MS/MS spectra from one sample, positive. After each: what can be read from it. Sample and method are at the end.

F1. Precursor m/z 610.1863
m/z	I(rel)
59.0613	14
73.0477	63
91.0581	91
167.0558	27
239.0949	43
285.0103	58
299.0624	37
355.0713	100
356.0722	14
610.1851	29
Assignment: Reads as siloxane background ion. Estimated probability 0.95. Retention time: 1093 s.

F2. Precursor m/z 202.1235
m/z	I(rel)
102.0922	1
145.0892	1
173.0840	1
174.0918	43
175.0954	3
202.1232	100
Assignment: [M+H]+ of C13H15NO; best candidate, uncertain: 6-ethoxy-2,4-dimethylquinoline, CCOc1ccc2nc(C)cc(C)c2c1. Likely class: Quinolines and derivatives. Estimated probability 0.67. Retention time: 1094 s.
Possible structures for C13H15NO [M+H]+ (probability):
  0.67 6-ethoxy-2,4-dimethylquinoline, CCOc1ccc2nc(C)cc(C)c2c1
  0.33 none of these
Peak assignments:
  m/z 174.0918 C11H12NO+ loss of C2H4
  m/z 202.1232 precursor

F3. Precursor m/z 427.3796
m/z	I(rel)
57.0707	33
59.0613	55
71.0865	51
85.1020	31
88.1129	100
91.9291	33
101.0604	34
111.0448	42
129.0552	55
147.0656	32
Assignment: Likely formula C26H50O4 ([M+H]+, ion C26H51O4+). Likely class: Fatty Acyls. This scan alone may not settle the call. Estimated probability 0.90. Retention time: 1096 s.
Possible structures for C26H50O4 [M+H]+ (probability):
  0.06 Dioctyl sebacate, CCCCCCCCOC(=O)CCCCCCCCC(=O)OCCCCCCCC
  0.04 bis (2ethylhexyl) sebacate, CCCCC(CC)COC(=O)CCCCCCCCC(=O)OCC(CC)CCCC
  0.90 none of these
Peak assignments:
  m/z 57.0707 C4H9+
  m/z 71.0865 C5H11+
  m/z 85.1020 C6H13+
  m/z 101.0604 C5H9O2+
  m/z 111.0448 C6H7O2+
  m/z 129.0552 C6H9O3+
  m/z 147.0656 C6H11O4+

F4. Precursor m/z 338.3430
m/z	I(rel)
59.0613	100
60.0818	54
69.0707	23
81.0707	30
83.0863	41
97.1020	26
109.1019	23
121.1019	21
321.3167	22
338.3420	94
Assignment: Likely formula C22H43NO ([M+H]+, ion C22H44NO+). Estimated probability 0.75. Retention time: 1098 s.
Peak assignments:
  m/z 60.0818 C3H10N+
  m/z 69.0707 C5H9+
  m/z 81.0707 C6H9+
  m/z 83.0863 C6H11+
  m/z 97.1020 C7H13+
  m/z 109.1019 C8H13+
  m/z 121.1019 C9H13+
  m/z 321.3167 C22H41O+ loss of NH3
  m/z 338.3420 precursor

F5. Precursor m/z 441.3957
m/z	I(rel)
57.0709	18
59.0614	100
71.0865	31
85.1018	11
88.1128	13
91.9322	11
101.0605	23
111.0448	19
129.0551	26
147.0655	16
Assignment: Likely formula C27H52O4 ([M+H]+, ion C27H53O4+). Estimated probability 0.90. Retention time: 1099 s.
Possible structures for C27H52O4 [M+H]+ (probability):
  0.14 CCCCCCCCCCCCCOC(=O)CCCCC(=O)OCCCCCCCC (in silico)
  0.86 none of these
Peak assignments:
  m/z 57.0709 C4H9+
  m/z 71.0865 C5H11+
  m/z 85.1018 C6H13+
  m/z 101.0605 C5H9O2+
  m/z 111.0448 C6H7O2+
  m/z 129.0551 C6H9O3+
  m/z 147.0655 C6H11O4+

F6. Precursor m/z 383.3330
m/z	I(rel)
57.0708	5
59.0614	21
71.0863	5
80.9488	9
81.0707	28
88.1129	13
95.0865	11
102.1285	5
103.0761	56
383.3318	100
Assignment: By mass alone: 102.1285 C6H16N+, 95.0865 C7H11+, 88.1129 C5H14N+, 81.0707 C6H9+, 71.0863 C5H11+, 59.0614 C2H7N2+, 57.0708 C4H9+. No confident formula. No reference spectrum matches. Retention time: 1100 s.

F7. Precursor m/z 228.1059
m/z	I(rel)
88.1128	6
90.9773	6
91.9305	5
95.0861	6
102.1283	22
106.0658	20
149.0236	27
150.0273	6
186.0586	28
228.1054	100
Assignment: Best ion formula, uncertain: C11H18NO2S+. The call may need more than this one scan. Estimated probability 0.71. Retention time: 1100 s.
Peak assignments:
  m/z 88.1128 C5H14N+
  m/z 95.0861 C7H11+
  m/z 106.0658 C7H8N+
  m/z 186.0586 C8H12NO2S+ loss of C3H6
  m/z 228.1054 precursor

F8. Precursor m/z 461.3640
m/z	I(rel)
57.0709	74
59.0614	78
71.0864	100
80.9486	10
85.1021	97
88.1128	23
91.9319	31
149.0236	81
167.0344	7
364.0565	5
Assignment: [M+H]+ of C29H48O4; a weak lead is CC(C)CCCCCCCCOC(=O)c1ccccc1C(=O)OCCCCCCCC(C)C or something close to it. Estimated probability 0.51. Retention time: 1102 s.
Possible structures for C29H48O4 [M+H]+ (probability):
  0.08 CC(C)CCCCCCCCOC(=O)c1ccccc1C(=O)OCCCCCCCC(C)C
  0.08 1-O-decyl 2-O-undecyl benzene-1,2-dicarboxylate, CCCCCCCCCCCOC(=O)c1ccccc1C(=O)OCCCCCCCCCC
  0.05 CC(C)CCCCCCCCCCOC(=O)c1ccccc1C(=O)OCCCCCC(C)C
  0.04 1-O-decyl 2-O-(9-methyldecyl) benzene-1,2-dicarboxylate, CCCCCCCCCCOC(=O)c1ccccc1C(=O)OCCCCCCCCC(C)C
  0.03 2-O-(8-methylnonyl) 1-O-undecyl benzene-1,2-dicarboxylate, CCCCCCCCCCCOC(=O)c1ccccc1C(=O)OCCCCCCCC(C)C
  0.72 none of these
Peak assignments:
  m/z 57.0709 C4H9+
  m/z 71.0864 C5H11+
  m/z 85.1021 C6H13+
  m/z 149.0236 C8H5O3+
  m/z 167.0344 C8H7O4+

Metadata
Species: Homo sapiens
MS platform: Q-Exactive
Preparation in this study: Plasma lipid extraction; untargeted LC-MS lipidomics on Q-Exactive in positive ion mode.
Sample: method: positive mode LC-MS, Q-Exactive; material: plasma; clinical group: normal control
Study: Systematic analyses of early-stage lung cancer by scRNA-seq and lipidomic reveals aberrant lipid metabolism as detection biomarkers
